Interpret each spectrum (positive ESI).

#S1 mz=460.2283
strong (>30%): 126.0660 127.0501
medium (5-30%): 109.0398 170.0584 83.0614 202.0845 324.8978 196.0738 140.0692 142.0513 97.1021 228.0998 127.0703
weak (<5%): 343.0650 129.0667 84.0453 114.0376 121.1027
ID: Low-mass fragments fit 127.0501 C5H7N2O2+, 109.0398 C5H5N2O+, 97.1021 C7H13+, 83.0614 C4H7N2+. Formula: undetermined. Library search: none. RT 3.3 min.

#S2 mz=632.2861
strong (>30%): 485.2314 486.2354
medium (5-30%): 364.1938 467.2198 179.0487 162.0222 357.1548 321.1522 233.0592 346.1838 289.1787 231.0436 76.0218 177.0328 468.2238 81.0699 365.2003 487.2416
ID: C28H46N3O11S+; most likely C28H45N3O11S as [M+H]+. No structure assigned. Class: Carboxylic acids and derivatives. A better scan would help confirm this. Confidence 0.79. RT 3.3 min.
Assigned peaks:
76.0218: C2H6NS+
81.0699: C6H9+
162.0222: C5H8NO3S+
321.1522: C18H25O3S+
357.1548: C17H25O8+
364.1938: C20H30NO3S+
365.2003: C17H33O6S+

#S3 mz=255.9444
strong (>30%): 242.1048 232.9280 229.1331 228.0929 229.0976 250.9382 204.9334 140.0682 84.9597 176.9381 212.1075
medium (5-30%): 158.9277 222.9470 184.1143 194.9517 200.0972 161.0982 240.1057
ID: Reads as inorganic or metal-containing ion. A better scan would help confirm this. Confidence 0.78. RT 3.3 min.

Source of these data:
Organism or sample type: Zea mays with Bacillus subtilis
Acquired on: Q-Exactive
Preparation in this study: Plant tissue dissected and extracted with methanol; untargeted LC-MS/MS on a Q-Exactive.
Treatment: Bacillus subtilis inoculation
Material: corn plant tissue
Extract: methanol
Data set: Corn-Bacillus Interaction V
Accession: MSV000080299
